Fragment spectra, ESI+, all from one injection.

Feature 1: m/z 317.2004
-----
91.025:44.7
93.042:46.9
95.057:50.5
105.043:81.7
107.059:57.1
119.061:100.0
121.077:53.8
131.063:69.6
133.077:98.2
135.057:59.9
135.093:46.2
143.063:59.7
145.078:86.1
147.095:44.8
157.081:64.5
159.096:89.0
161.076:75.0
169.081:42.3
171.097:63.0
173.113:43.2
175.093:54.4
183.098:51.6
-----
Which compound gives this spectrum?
By mass alone: 119.061 C7H7N2+. RT = 0.5 min

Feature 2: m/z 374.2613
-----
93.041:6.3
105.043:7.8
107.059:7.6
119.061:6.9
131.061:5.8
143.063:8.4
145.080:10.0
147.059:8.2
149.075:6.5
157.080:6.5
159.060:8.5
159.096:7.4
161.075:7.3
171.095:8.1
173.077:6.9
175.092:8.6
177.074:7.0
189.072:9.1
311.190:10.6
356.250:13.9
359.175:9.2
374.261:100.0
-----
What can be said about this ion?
Mass differences fit H2O to 356.250. By mass alone: 119.061 C7H7N2+. RT = 0.5 min

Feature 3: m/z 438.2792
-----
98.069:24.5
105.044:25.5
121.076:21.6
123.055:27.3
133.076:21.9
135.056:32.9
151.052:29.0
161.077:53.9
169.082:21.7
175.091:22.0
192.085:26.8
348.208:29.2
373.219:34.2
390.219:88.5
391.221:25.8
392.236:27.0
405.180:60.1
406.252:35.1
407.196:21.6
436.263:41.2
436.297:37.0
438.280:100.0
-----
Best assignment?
Mass differences fit CH4O to 406.252, C2H6O to 392.236. By mass alone: 123.055 C6H7N2O+. RT = 0.5 min

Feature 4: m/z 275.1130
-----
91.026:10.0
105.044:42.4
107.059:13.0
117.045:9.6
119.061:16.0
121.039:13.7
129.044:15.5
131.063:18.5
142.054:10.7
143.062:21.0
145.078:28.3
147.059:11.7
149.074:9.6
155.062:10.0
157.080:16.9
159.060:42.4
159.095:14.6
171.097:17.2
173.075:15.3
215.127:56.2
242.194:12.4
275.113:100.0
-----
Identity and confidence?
By mass alone: 129.044 C8H5N2+, 117.045 C7H5N2+. RT = 0.7 min

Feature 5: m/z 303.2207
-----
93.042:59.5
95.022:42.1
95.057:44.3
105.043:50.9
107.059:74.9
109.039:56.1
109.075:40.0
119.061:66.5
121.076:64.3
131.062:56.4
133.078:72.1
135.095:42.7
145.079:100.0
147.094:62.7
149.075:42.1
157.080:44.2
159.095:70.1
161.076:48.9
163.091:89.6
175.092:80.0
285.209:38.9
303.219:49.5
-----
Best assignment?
Mass differences fit H2O to 285.209. RT = 0.7 min

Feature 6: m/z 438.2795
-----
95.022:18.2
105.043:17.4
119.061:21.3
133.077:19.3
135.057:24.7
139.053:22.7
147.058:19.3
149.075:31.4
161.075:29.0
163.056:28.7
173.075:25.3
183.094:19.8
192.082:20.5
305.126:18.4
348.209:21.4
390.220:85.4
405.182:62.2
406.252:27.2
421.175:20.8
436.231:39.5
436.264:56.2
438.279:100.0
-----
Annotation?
Mass differences fit CH4O to 406.252. By mass alone: 119.061 C7H7N2+. RT = 0.5 min

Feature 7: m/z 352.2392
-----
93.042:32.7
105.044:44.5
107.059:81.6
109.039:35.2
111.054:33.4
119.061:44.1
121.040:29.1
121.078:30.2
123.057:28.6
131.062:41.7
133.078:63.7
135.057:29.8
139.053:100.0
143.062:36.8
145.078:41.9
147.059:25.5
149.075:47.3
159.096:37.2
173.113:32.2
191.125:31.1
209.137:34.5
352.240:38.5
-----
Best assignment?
By mass alone: 119.061 C7H7N2+. RT = 0.5 min

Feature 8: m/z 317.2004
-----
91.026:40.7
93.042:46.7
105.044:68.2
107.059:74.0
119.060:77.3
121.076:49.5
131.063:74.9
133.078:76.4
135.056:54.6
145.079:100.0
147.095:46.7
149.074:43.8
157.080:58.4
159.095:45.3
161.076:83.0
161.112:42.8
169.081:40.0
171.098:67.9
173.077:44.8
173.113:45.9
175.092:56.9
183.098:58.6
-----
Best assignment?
By mass alone: 119.060 C7H7N2+. RT = 0.6 min

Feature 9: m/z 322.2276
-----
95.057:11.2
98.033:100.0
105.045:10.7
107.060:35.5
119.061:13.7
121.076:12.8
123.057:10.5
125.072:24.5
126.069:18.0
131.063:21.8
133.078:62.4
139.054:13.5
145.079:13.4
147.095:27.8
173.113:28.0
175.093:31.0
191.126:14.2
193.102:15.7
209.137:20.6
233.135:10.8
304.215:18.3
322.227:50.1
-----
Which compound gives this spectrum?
By mass alone: 105.045 C6H5N2+. RT = 0.6 min

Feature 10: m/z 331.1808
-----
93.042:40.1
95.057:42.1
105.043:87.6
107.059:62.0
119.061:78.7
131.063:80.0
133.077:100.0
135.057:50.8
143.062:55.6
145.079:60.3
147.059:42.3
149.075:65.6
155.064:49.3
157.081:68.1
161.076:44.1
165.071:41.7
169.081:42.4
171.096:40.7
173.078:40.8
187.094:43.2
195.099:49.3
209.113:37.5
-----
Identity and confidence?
By mass alone: 119.061 C7H7N2+. RT = 0.6 min

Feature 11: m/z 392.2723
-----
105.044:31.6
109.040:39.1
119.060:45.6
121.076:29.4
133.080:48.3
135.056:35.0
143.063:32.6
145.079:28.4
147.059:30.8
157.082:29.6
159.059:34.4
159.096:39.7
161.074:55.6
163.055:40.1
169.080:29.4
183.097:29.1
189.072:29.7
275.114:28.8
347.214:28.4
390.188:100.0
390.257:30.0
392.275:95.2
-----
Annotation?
Mass differences fit C2H7N to 347.214. By mass alone: 119.060 C7H7N2+, 109.040 C5H5N2O+, 105.044 C6H5N2+. RT = 0.7 min

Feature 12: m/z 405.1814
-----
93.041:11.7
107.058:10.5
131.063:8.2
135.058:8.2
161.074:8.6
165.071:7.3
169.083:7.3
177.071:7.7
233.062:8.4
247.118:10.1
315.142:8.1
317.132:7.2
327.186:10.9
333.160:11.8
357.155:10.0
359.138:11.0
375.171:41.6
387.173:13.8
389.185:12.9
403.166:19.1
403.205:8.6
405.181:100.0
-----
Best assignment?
Ion formula probably C24H25N2O4+. A better scan would help confirm this. RT = 0.6 min

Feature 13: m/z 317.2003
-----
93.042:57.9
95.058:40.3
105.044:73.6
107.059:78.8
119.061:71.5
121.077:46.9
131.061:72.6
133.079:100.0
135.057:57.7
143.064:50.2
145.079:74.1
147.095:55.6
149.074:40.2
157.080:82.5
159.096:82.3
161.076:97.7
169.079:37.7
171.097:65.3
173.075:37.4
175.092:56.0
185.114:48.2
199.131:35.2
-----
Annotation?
No annotation. RT = 0.6 min

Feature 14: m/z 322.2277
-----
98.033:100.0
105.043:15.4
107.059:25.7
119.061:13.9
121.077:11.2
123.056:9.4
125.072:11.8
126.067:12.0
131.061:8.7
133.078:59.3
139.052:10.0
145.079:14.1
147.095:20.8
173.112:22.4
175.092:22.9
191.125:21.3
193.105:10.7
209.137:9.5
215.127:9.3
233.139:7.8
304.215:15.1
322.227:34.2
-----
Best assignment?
Not annotated. RT = 0.6 min

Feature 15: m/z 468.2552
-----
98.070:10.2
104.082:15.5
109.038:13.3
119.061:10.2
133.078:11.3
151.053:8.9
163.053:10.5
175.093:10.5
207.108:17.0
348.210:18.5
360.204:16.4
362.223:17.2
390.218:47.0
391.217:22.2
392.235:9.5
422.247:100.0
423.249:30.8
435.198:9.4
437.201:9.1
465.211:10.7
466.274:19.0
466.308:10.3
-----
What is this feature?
By mass alone: 119.061 C7H7N2+, 104.082 C3H10N3O+. RT = 0.5 min

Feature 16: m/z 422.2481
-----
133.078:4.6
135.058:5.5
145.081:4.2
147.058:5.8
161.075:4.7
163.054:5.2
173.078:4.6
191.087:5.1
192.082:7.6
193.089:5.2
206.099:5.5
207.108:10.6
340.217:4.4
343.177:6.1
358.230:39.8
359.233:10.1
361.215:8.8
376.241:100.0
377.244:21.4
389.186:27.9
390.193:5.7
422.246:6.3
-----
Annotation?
Mass differences fit CH2O2 to 376.241, CH2O2 + H2O to 358.230. RT = 0.6 min

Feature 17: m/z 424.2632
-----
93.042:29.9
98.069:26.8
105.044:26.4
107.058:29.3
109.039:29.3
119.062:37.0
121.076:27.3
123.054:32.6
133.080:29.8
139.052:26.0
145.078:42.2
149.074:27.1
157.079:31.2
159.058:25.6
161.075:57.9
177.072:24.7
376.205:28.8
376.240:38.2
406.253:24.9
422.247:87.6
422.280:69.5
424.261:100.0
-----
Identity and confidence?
Mass differences fit H2O to 406.253. RT = 0.4 min

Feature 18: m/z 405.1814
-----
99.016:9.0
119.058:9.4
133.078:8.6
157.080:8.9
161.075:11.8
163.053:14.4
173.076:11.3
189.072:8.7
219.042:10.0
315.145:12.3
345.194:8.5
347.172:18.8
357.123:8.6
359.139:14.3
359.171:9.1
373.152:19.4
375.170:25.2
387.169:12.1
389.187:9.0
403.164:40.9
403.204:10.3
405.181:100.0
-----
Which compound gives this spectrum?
Ion formula probably C24H25N2O4+. A better scan would help confirm this. RT = 0.6 min

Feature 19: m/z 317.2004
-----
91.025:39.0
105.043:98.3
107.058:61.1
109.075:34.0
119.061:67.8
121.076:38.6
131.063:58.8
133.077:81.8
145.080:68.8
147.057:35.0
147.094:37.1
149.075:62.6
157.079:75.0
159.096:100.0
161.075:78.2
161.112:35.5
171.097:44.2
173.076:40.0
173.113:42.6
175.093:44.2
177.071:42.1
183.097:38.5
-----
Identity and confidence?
By mass alone: 119.061 C7H7N2+. RT = 0.5 min

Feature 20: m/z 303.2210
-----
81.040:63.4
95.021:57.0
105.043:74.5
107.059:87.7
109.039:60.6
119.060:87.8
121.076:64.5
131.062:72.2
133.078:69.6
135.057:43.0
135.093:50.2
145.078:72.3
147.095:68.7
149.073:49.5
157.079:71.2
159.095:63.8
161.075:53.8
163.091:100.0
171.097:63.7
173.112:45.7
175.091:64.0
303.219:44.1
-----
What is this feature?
Unknown. RT = 0.6 min

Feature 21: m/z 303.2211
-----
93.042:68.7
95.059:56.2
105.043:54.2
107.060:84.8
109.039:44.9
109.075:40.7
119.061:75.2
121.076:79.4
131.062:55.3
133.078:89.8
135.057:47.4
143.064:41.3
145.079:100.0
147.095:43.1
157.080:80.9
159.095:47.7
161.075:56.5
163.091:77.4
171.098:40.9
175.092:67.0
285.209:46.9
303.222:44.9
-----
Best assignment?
Mass differences fit H2O to 285.209. RT = 0.7 min

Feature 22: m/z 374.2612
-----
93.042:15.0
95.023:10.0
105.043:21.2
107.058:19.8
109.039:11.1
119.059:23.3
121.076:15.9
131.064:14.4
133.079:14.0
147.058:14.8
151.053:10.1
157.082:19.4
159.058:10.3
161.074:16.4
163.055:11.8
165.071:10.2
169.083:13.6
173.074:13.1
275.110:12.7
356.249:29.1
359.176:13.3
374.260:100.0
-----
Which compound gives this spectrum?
Mass differences fit H2O to 356.249. RT = 0.6 min

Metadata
Source: Sarcophyton glaucum
MS platform: maXis
Sample: method: C18 reverse phase, ESI positive, maXis; material: soft coral, dried; extract: dichloromethane-methanol (1:1); setting: marine, 5-30 m depth
Study: Indonesian Marine Soft Coral in Sabang Island 2020
Accession: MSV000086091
